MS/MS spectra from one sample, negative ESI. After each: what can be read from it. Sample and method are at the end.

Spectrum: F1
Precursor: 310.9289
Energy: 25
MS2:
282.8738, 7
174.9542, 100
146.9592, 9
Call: Likely inorganic or metal-containing ion. tR 0.1 min.

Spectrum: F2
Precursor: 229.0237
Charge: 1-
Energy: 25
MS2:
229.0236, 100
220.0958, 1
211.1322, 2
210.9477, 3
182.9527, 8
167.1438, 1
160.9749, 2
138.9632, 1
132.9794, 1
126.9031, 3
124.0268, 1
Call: Likely inorganic or metal-containing ion. tR 0.1 min.

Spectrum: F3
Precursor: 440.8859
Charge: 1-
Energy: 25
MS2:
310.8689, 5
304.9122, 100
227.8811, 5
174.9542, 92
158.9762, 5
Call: Likely inorganic or metal-containing ion. A better scan would help confirm this. tR 0.1 min.

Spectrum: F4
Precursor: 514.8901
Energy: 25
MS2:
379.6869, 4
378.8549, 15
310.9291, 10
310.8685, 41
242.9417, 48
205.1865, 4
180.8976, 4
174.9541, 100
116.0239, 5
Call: Likely inorganic or metal-containing ion. tR 0.1 min.

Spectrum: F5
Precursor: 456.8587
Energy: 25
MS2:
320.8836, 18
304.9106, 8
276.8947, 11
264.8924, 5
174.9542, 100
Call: Likely inorganic or metal-containing ion. tR 0.1 min.

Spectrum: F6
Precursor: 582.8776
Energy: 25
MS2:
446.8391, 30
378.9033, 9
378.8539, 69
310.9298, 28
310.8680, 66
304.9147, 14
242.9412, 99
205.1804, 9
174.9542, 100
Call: Likely inorganic or metal-containing ion. tR 0.1 min.

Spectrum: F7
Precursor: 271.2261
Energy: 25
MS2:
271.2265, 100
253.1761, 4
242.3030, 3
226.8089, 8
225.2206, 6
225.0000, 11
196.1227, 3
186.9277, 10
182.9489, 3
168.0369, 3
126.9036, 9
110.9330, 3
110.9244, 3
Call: Precursor loses CH2O2 to 225.2206. Ion formula probably C16H31O3-. tR 0.1 min.

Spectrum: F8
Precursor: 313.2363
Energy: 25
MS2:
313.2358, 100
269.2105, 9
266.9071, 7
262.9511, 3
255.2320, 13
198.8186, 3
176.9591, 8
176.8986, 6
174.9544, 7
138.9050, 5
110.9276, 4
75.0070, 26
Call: Ion formula probably C18H33O4-. tR 0.1 min.

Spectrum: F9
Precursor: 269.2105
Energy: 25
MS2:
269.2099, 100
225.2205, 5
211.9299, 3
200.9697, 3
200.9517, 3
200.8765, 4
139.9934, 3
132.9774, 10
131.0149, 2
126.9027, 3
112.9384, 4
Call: Precursor loses CO2 to 225.2205. The ion is C16H29O3-. A better scan would help confirm this. tR 0.1 min.

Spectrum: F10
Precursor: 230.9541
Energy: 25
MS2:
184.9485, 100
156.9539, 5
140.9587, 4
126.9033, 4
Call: Likely inorganic or metal-containing ion. tR 0.1 min.

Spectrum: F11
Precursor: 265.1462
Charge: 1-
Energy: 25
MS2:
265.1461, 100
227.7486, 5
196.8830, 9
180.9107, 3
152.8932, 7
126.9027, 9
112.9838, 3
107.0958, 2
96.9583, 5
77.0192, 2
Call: Likely inorganic or metal-containing ion. tR 0.1 min.

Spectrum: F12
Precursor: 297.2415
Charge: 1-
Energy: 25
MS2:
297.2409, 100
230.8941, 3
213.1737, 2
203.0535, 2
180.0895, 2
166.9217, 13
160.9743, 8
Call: Ion formula probably C18H33O3-. A better scan would help confirm this. tR 0.1 min.

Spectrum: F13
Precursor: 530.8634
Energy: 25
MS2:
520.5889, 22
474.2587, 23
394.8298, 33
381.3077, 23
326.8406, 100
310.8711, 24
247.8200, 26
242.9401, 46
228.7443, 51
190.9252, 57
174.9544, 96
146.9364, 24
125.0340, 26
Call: Likely inorganic or metal-containing ion. tR 0.2 min.

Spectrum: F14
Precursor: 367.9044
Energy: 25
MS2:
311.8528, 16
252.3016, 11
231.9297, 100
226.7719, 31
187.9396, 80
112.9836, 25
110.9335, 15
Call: Likely inorganic or metal-containing ion. tR 0.2 min.

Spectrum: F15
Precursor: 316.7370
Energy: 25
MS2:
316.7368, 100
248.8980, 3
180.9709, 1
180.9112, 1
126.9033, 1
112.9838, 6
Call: Likely inorganic or metal-containing ion. tR 0.2 min.

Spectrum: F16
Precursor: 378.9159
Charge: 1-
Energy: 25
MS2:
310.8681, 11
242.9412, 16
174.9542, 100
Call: Likely inorganic or metal-containing ion. tR 0.2 min.

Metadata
MS platform: Thermo Q Exactive Plus Orbitrap
Preparation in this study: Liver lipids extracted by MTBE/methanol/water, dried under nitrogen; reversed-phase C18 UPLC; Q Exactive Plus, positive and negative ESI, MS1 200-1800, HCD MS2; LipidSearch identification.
Method: negative mode, reversed phase C18
Run type: pooled QC
Run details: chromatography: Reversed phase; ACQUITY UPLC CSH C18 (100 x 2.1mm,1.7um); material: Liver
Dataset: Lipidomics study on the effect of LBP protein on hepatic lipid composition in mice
